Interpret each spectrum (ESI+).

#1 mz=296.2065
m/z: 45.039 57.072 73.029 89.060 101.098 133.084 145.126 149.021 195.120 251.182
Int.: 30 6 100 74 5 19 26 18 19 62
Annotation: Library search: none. Formula: undetermined. By mass alone: 89.060 C4H9O2+, 73.029 C3H5O2+. Possible markers: 89.060 (polyethylene glycol unit). tR 9.9 min.

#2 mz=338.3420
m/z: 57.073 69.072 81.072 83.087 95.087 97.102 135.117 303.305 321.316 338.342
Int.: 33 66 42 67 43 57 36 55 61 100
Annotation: Composition C22H44NO+; not identified further. tR 9.8 min.
Assigned peaks: 95.087 C7H11+; 97.102 C7H13+; 135.117 C10H15+; 303.305 C22H39+ (H2O + NH3 lost); 321.316 C22H41O+ (NH3 lost); 338.342 precursor

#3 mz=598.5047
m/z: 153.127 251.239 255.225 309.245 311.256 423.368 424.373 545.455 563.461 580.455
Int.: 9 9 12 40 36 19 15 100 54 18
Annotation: Ion formula probably C35H68NO6+. tR 9.6 min.
Assigned peaks: 153.127 C10H17O+; 251.239 C17H31O+; 309.245 C22H31N+•; 311.256 C19H35O3+; 545.455 C35H61O4+ (2 H2O + NH3 lost)

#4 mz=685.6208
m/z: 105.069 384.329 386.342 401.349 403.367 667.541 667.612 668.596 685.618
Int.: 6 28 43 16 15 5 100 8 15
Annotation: Likely formula C44H80N2O3 ([M+H]+, ion C44H81N2O3+). Likely class: Fatty Acyls. tR 9.9 min.
Assigned peaks: 386.342 C26H44NO+; 403.367 C26H47N2O+; 667.612 C44H79N2O2+ (H2O lost); 668.596 C44H78NO3+ (NH3 lost); 685.618 precursor
Possible structures for C44H80N2O3 [M+H]+ (probability): CCCCCCCCCCCCCCCCCC(=O)NCc1cccc(CNC(=O)CCCCCCCCCCC(O)CCCCCC)c1 16%; CCCCCCCCCCCCCCCCCC(=O)NCc1cccc(CNC(=O)CCCCCCCCCCCCCCCCCO)c1 (in silico) 3%; not listed 81%

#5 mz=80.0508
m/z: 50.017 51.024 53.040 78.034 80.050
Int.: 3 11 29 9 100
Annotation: Composition C5H6N+; not identified further. tR 9.9 min.

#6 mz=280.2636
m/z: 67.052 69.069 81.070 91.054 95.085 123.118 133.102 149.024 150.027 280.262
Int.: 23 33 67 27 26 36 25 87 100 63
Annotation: Composition C18H34NO+; not identified further. Some main peaks are unassigned, so the spectrum may be mixed. tR 9.7 min.

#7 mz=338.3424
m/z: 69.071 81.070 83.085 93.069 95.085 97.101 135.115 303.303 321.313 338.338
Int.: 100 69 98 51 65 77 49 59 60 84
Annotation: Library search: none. Tentative formulas, best first: C22H44NO+ (score 0.88, explains 71%). The first would be C22H43NO as [M+H]+. If C22H44NO+: assigned ions: 97.101 C7H13+, 95.085 C7H11+, 93.069 C7H9+, 83.085 C6H11+, 81.070 C6H9+, 69.071 C5H9+. tR 9.8 min.

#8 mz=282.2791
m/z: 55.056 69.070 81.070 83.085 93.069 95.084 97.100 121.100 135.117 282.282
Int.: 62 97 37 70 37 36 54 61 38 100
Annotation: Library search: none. Formula: undetermined. By mass alone: 97.100 C7H13+, 83.085 C6H11+, 81.070 C6H9+, 69.070 C5H9+. tR 9.6 min.

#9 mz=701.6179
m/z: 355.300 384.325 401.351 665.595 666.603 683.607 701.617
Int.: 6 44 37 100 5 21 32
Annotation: [M+H]+ of C44H80N2O4; a weak lead is CCCCCCC(O)CCCCCCCCCCC(=O)NCc1cccc(CNC(=O)CCCCCCCCCCC(O)CCCCCC)c1 or something close to it. tR 9.9 min.
Assigned peaks: 355.300 C25H39O+; 384.325 C26H42NO+; 401.351 C26H45N2O+; 665.595 C44H77N2O2+ (2 H2O lost); 683.607 C44H79N2O3+ (H2O lost); 701.617 precursor
Possible structures for C44H80N2O4 [M+H]+ (probability): CCCCCCC(O)CCCCCCCCCCC(=O)NCc1cccc(CNC(=O)CCCCCCCCCCC(O)CCCCCC)c1 55%; CCCCCCC(O)CCCCCCCCCCC(=O)NCc1ccc(CNC(=O)CCCCCCCCCCC(O)CCCCCC)cc1 5%; not listed 40%

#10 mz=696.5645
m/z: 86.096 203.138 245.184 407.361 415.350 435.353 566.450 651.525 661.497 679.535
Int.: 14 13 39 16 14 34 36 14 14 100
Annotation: Ion formula probably C38H74N5O6+. tR 9.7 min.
Assigned peaks: 86.096 C5H12N+; 435.353 C21H47N4O5+; 566.450 C32H60N3O5+; 679.535 C38H71N4O6+ (NH3 lost)
Possible structures for C38H70N4O6 [M+NH4]+ (probability): CCCCCCCCCCCC1CC(=O)NC(CC(C)C)C(=O)NC(CC(C)C)C(=O)NC(CC(C)C)C(=O)NC(CC(C)C)C(=O)O1 (in silico) 11%; not listed 89%

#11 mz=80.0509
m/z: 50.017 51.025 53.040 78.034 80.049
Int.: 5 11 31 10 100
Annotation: Composition C5H6N+; not identified further. tR 9.7 min.

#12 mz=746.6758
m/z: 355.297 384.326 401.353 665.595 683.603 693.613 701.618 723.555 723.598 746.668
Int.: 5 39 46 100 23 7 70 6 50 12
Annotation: Ion formula probably C46H88N3O4+. Another ion of the same compound would help confirm this. tR 9.9 min.
Assigned peaks: 355.297 C20H39N2O3+; 384.326 C26H42NO+; 401.353 C26H45N2O+; 665.595 C44H77N2O2+ (C2H11NO2 lost); 701.618 C44H81N2O4+ (C2H7N lost)

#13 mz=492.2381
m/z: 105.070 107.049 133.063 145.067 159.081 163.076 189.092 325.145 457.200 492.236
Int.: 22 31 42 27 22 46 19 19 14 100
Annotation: Likely formula C29H30O6 ([M+NH4]+, ion C29H34NO6+). tR 9.7 min.
Assigned peaks: 105.070 C8H9+; 107.049 C7H7O+; 159.081 C11H11O+; 163.076 C10H11O2+; 189.092 C12H13O2+; 325.145 C20H21O4+; 457.200 C29H29O5+ (H2O + NH3 lost); 492.236 precursor
Possible structures for C29H30O6 [M+NH4]+ (probability): c1ccc(OCC2CO2)c(Cc2cccc(Cc3ccccc3OCC3CO3)c2OCC2CO2)c1 9%; CC(c1ccc(OCC2CO2)cc1)(c1ccc(OCC2CO2)cc1)c1ccc(OCC2CO2)cc1 6%; c1cc(OCC2CO2)ccc1Cc1ccc(Cc2ccc(OCC3CO3)cc2)c(OCC2CO2)c1 4%; not listed 81%

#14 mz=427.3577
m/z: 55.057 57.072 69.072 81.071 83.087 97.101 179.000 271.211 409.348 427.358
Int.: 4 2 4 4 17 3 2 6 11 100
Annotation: Ion formula probably C29H47O2+. This scan alone may not settle the call. tR 9.7 min.

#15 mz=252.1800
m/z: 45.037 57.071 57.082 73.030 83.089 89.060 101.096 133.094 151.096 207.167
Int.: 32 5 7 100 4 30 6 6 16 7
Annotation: Composition C11H26NO5+; not identified further. Another ion of the same compound would help confirm this. Some main peaks are unassigned, so the spectrum may be mixed. tR 9.9 min.

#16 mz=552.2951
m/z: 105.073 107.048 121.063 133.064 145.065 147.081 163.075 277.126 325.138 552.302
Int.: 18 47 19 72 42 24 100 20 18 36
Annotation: Ion formula probably C32H42NO7+. tR 9.9 min.
Assigned peaks: 107.048 C7H7O+; 133.064 C9H9O+; 145.065 C10H9O+; 147.081 C10H11O+; 163.075 C10H11O2+; 552.302 precursor

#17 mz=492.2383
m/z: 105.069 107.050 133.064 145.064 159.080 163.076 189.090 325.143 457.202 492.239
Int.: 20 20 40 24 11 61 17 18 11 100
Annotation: Likely formula C29H30O6 ([M+NH4]+, ion C29H34NO6+). tR 9.9 min.
Assigned peaks: 105.069 C8H9+; 107.050 C7H7O+; 133.064 C9H9O+; 145.064 C10H9O+; 159.080 C11H11O+; 163.076 C10H11O2+; 189.090 C12H13O2+; 325.143 C20H21O4+; 457.202 C29H29O5+ (H2O + NH3 lost); 492.239 precursor
Possible structures for C29H30O6 [M+NH4]+ (probability): c1ccc(OCC2CO2)c(Cc2cccc(Cc3ccccc3OCC3CO3)c2OCC2CO2)c1 9%; CC(c1ccc(OCC2CO2)cc1)(c1ccc(OCC2CO2)cc1)c1ccc(OCC2CO2)cc1 6%; c1cc(OCC2CO2)ccc1Cc1ccc(Cc2ccc(OCC3CO3)cc2)c(OCC2CO2)c1 4%; not listed 81%

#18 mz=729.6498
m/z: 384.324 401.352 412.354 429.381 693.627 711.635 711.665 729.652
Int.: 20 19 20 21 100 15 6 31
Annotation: Likely formula C46H84N2O4 ([M+H]+, ion C46H85N2O4+). tR 9.6 min.
Assigned peaks: 401.352 C26H45N2O+; 693.627 C46H81N2O2+ (2 H2O lost); 729.652 precursor

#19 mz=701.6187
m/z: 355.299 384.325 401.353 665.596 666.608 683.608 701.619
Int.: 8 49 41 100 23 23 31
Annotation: [M+H]+ of C44H80N2O4; a weak lead is CCCCCCC(O)CCCCCCCCCCC(=O)NCc1cccc(CNC(=O)CCCCCCCCCCC(O)CCCCCC)c1 or something close to it. tR 9.7 min.
Assigned peaks: 355.299 C25H39O+; 384.325 C26H42NO+; 401.353 C26H45N2O+; 665.596 C44H77N2O2+ (2 H2O lost); 666.608 C44H78N2O2+•; 683.608 C44H79N2O3+ (H2O lost); 701.619 precursor
Possible structures for C44H80N2O4 [M+H]+ (probability): CCCCCCC(O)CCCCCCCCCCC(=O)NCc1cccc(CNC(=O)CCCCCCCCCCC(O)CCCCCC)c1 55%; CCCCCCC(O)CCCCCCCCCCC(=O)NCc1ccc(CNC(=O)CCCCCCCCCCC(O)CCCCCC)cc1 5%; not listed 40%

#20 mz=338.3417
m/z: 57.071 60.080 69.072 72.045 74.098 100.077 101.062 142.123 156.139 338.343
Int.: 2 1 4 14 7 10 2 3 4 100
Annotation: Composition C22H44NO+; not identified further. This scan alone may not settle the call. tR 9.6 min.
Assigned peaks: 57.071 C4H9+; 60.080 C3H10N+; 72.045 C3H6NO+; 142.123 C8H16NO+; 156.139 C9H18NO+; 338.343 precursor

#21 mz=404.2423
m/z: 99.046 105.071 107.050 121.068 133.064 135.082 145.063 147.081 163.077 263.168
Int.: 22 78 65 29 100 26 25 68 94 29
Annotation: Composition C23H34NO5+; not identified further. This scan alone may not settle the call. tR 9.9 min.
Assigned peaks: 107.050 C7H7O+; 133.064 C9H9O+; 147.081 C10H11O+; 163.077 C10H11O2+
Possible structures for C23H30O5 [M+NH4]+ (probability): CCCCOCC(O)COc1ccc(Cc2ccc(OCC3CO3)cc2)cc1 (in silico) 10%; not listed 90%

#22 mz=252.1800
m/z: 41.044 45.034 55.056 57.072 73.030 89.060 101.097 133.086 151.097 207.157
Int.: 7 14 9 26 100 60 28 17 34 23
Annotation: [M+NH4]+ of C11H22O5; best candidate, uncertain: 2-[2-(2-butoxyethoxy)ethoxy]ethyl formate, CCCCOCCOCCOCCOC=O. tR 9.6 min.
Assigned peaks: 45.034 C2H5O+; 73.030 C3H5O2+; 89.060 C4H9O2+; 101.097 C6H13O+; 133.086 C6H13O3+; 151.097 C6H15O4+
Possible structures for C11H22O5 [M+NH4]+ (probability): 2-[2-(2-butoxyethoxy)ethoxy]ethyl formate, CCCCOCCOCCOCCOC=O 52%; not listed 48%

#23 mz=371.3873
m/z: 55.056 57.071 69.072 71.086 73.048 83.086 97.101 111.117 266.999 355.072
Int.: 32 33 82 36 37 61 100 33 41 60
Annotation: Composition C24H51O2+; not identified further. This scan alone may not settle the call. tR 9.6 min.

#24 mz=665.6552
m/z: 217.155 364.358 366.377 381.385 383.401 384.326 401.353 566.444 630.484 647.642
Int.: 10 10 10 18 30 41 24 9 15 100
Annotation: Likely formula C42H84N2O3 ([M+H]+, ion C42H85N2O3+). This scan alone may not settle the call. tR 9.6 min.
Assigned peaks: 217.155 C10H21N2O3+; 364.358 C24H46NO+; 381.385 C24H49N2O+; 383.401 C24H51N2O+; 647.642 C42H83N2O2+ (H2O lost)
Possible structures for C42H84N2O3 [M+H]+ (probability): CCCCCCCCCCCCCCCCCC(=O)NCCCCCCNC(=O)CCCCCCCCCCC(O)CCCCCC (in silico) 15%; CCCCCCCCCCCCCCCCCC(=O)NCCCCCCNC(=O)CC(O)CCCCCCCCCCCCCCC (in silico) 3%; not listed 82%

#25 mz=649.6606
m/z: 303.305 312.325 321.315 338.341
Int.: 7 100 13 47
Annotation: Ion formula probably C42H85N2O2+. tR 9.8 min.
Assigned peaks: 303.305 C22H39+; 312.325 C20H42NO+; 321.315 C22H41O+; 338.341 C22H44NO+

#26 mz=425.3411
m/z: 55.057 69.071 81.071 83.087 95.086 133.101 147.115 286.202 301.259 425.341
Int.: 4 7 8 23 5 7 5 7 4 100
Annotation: Ion formula probably C29H45O2+. This scan alone may not settle the call. tR 9.8 min.

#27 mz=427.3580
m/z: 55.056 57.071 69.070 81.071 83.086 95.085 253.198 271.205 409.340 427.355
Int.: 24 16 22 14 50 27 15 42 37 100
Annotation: Ion formula probably C29H47O2+. tR 9.9 min.
Assigned peaks: 69.070 C5H9+; 83.086 C6H11+; 95.085 C7H11+; 271.205 C19H27O+; 427.355 precursor
Possible structures (probability): Blazein, COC1C=C2C3CCC(C(C)C=CC(C)C(C)C)C3(C)CCC2C2(C)CCC(O)CC12O as [M+H-H2O]+ 30%; C=C(C)C(CC)CCC(C)C1CCC2C3C(=O)C=C4CC(O)CCC4(C)C3CCC12C as [M+H]+ 4%; CC=C(CCC(C)C1CCC2C3=CC4OC45CC(O)CCC5(C)C3CCC21C)C(C)C as [M+H]+ 4%; C=C(CCC(C)C1CCC2C3=C(C(=O)CC21C)C1(C)CCCC(C)C1CC3O)C(C)C as [M+H]+ 3%; not listed 59%

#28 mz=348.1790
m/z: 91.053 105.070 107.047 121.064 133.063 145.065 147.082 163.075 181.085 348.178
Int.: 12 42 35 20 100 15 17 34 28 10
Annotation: Likely formula C19H22O5 ([M+NH4]+, ion C19H26NO5+). tR 9.9 min.

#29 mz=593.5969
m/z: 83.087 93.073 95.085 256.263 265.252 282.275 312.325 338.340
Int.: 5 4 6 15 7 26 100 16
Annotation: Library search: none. Tentative formulas, best first: C38H77N2O2+ (score 0.54, explains 64%). The first would be C38H76N2O2 as [M+H]+. If C38H77N2O2+: fragments: 338.340 C22H44NO+, 312.325 C20H42NO+, 265.252 C18H33O+, 256.263 C16H34NO+, 95.085 C7H11+, 83.087 C6H11+. tR 9.8 min.

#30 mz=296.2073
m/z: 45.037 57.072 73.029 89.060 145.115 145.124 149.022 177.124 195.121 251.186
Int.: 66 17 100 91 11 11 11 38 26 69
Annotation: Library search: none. Tentative formulas, best first: C13H30NO6+ (score 0.24, explains 48%). Neutral losses: CH3NO to 251.186. By mass alone: 89.060 C4H9O2+, 73.029 C3H5O2+. Possible markers: 89.060 (polyethylene glycol unit). tR 9.7 min.

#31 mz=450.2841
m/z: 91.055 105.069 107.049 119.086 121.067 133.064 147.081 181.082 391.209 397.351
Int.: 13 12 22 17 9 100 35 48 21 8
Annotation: Ion formula probably C25H40NO6+. This spectrum alone may not be enough to confirm it. tR 9.7 min.

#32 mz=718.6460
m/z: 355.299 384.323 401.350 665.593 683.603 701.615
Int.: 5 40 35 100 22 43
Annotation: Likely formula C44H80N2O4 ([M+NH4]+, ion C44H84N3O4+). tR 9.7 min.

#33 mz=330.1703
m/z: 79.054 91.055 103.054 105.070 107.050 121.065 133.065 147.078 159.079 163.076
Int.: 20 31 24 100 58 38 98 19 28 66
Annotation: [M+NH4]+ of C19H20O4; a weak lead is c1cc(OCC2CO2)ccc1Cc1ccc(OCC2CO2)cc1 or something close to it. Likely class: Benzene and substituted derivatives. tR 9.7 min.
Assigned peaks: 79.054 C6H7+; 91.055 C7H7+; 103.054 C8H7+; 105.070 C8H9+; 107.050 C7H7O+; 121.065 C8H9O+; 133.065 C9H9O+; 163.076 C10H11O2+
Possible structures for C19H20O4 [M+NH4]+ (probability): c1cc(OCC2CO2)ccc1Cc1ccc(OCC2CO2)cc1 30%; c1ccc(OCC2CO2)c(Cc2ccccc2OCC2CO2)c1 12%; c1ccc(OCC2CO2)c(Cc2ccc(OCC3CO3)cc2)c1 7%; not listed 51%

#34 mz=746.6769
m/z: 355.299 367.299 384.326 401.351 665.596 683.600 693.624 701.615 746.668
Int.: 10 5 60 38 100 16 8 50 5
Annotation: Ion formula probably C46H88N3O4+. Another ion of the same compound would help confirm this. tR 9.7 min.
Assigned peaks: 355.299 C25H39O+; 367.299 C26H39O+; 384.326 C26H42NO+; 401.351 C26H45N2O+; 665.596 C44H77N2O2+ (C2H11NO2 lost); 701.615 C44H81N2O4+ (C2H7N lost)

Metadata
Acquired on: TripleTOF 5600
Sample metadata: run type: pooled QC; method: positive mode, TripleTOF 5600
Project: Nitrogen deposition soil samples
MassIVE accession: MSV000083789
